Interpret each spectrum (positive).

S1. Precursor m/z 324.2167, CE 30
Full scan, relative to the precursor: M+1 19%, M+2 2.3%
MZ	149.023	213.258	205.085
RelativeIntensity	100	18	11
ann	C8H5O3+	-	-
Assignment: Ion C18H30NO4+, likely [M+NH4]+ of C18H26O4; structure open. (p = 0.96). Eluted at 68 s.
Ranked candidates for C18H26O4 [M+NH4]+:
1-O-butyl 2-O-hexyl benzene-1,2-dicarboxylate, CCCCCCOC(=O)c1ccccc1C(=O)OCCCC: 12%
none of these: 88%

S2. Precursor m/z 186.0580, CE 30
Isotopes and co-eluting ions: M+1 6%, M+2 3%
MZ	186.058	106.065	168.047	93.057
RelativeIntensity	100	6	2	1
ann	precursor	C7H8N+ loss of CH4O2S	C8H10NOS+ loss of H2O	C6H7N+•
Assignment: Ion formula probably C8H12NO2S+. The call may need more than this one scan. (p = 0.64). Eluted at 72 s.

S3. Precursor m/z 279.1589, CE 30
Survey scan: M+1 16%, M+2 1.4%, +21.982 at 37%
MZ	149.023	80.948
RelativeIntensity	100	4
ann	C8H5O3+	-
Assignment: Ion C16H23O4+, likely [M+H]+ of C16H22O4; structure open. (p = 0.77). Eluted at 66 s.
Ranked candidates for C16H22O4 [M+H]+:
Dibutyl phthalate, CCCCOC(=O)c1ccccc1C(=O)OCCCC: 38%
none of these: 62%

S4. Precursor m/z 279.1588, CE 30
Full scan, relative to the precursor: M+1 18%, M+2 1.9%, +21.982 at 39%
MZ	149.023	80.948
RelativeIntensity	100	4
ann	C8H5O3+	-
Assignment: Ion C16H23O4+, likely [M+H]+ of C16H22O4; structure open. (p = 0.77). Eluted at 69 s.
Ranked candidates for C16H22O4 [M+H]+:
Dibutyl phthalate, CCCCOC(=O)c1ccccc1C(=O)OCCCC: 41%
Diisobutyl phthalate, CC(C)COC(=O)c1ccccc1C(=O)OCC(C)C: 4%
Octyl hydrogen phthalate, CCCCCCCCOC(=O)c1ccccc1C(=O)O: 4%
none of these: 51%

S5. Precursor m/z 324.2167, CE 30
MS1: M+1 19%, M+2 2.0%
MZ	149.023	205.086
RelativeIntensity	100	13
ann	C8H5O3+	-
Assignment: Ion C18H30NO4+, likely [M+NH4]+ of C18H26O4; structure open. (p = 0.98). Eluted at 71 s.
Ranked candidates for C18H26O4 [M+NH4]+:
1-O-butyl 2-O-hexyl benzene-1,2-dicarboxylate, CCCCCCOC(=O)c1ccccc1C(=O)OCCCC: 12%
none of these: 88%

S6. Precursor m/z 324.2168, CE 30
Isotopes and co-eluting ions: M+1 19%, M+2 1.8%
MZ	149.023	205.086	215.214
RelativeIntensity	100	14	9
ann	C8H5O3+	-	-
Assignment: Ion C18H30NO4+, likely [M+NH4]+ of C18H26O4; structure open. (p = 0.97). Eluted at 75 s.
Ranked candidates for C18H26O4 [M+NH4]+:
1-O-butyl 2-O-hexyl benzene-1,2-dicarboxylate, CCCCCCOC(=O)c1ccccc1C(=O)OCCCC: 12%
none of these: 88%

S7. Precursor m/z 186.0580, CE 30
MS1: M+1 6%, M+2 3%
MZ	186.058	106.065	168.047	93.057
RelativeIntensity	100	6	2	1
ann	precursor	C7H8N+ loss of CH4O2S	C8H10NOS+ loss of H2O	C6H7N+•
Assignment: Ion formula probably C8H12NO2S+. The call may need more than this one scan. (p = 0.58). Eluted at 68 s.

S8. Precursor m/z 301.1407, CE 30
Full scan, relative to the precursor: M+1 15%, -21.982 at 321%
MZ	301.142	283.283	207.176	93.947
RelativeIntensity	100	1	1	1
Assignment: Ion formula C16H22NaO4+; adduct and structure open. This ion alone may not settle the call. Eluted at 67 s.

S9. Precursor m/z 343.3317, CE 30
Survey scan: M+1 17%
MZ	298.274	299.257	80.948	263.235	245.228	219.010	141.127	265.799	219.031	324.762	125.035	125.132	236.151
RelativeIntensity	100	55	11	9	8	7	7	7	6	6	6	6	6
ann	C18H36NO2+ loss of C2H7N	-	-	-	-	-	C9H17O+	-	-	-	-	C9H17+	-
Assignment: Ion formula probably C20H43N2O2+. This scan alone may not settle the call. (p = 0.90). Eluted at 72 s.

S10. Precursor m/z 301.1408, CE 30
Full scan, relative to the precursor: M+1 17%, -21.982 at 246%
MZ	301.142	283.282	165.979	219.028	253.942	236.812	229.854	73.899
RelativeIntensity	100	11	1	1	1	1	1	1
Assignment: Ion formula C16H22NaO4+; adduct and structure open. This ion alone may not settle the call. Eluted at 73 s.

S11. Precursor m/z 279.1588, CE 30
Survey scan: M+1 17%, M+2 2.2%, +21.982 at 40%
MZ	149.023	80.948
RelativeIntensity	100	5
ann	C8H5O3+	-
Assignment: Ion C16H23O4+, likely [M+H]+ of C16H22O4; structure open. (p = 0.77). Eluted at 71 s.
Ranked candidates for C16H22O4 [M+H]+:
Dibutyl phthalate, CCCCOC(=O)c1ccccc1C(=O)OCCCC: 38%
none of these: 62%

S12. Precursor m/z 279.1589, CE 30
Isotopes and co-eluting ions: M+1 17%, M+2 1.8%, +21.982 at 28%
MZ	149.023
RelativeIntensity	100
ann	C8H5O3+
Assignment: Ion C16H23O4+, likely [M+H]+ of C16H22O4; structure open. (p = 0.77). Eluted at 73 s.
Ranked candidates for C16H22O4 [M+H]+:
Dibutyl phthalate, CCCCOC(=O)c1ccccc1C(=O)OCCCC: 38%
none of these: 62%

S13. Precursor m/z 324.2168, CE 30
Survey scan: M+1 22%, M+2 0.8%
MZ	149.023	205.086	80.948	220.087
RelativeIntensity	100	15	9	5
ann	C8H5O3+	-	-	-
Assignment: Ion C18H30NO4+, likely [M+NH4]+ of C18H26O4; structure open. (p = 0.98). Eluted at 65 s.
Ranked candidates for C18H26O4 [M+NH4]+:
1-O-butyl 2-O-hexyl benzene-1,2-dicarboxylate, CCCCCCOC(=O)c1ccccc1C(=O)OCCCC: 12%
none of these: 88%

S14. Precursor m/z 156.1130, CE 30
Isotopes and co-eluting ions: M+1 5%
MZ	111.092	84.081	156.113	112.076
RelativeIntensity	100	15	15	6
ann	C6H11N2+ loss of CH3NO	C5H10N+ loss of C2H4N2O	precursor	C6H10NO+ loss of CH4N2
Assignment: Ion C7H14N3O+, likely [M+H]+ of C7H13N3O; structure open. (p = 0.71). Eluted at 68 s.

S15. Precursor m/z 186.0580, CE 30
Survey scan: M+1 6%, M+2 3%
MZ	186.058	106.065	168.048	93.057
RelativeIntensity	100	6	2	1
ann	precursor	C7H8N+ loss of CH4O2S	C8H10NOS+ loss of H2O	C6H7N+•
Assignment: Ion formula probably C8H12NO2S+. The call may need more than this one scan. (p = 0.72). Eluted at 75 s.

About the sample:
Species: Homo sapiens
Instrument: Thermo Q Exactive HF hybrid Orbitrap
Time: 6 days
Genotype: HADHA mutant
Treatment: fatty acid supplementation
Material: iPSC-derived cardiomyocytes
Mass range: lowmz
Method: reversed phase C18, positive mode
Data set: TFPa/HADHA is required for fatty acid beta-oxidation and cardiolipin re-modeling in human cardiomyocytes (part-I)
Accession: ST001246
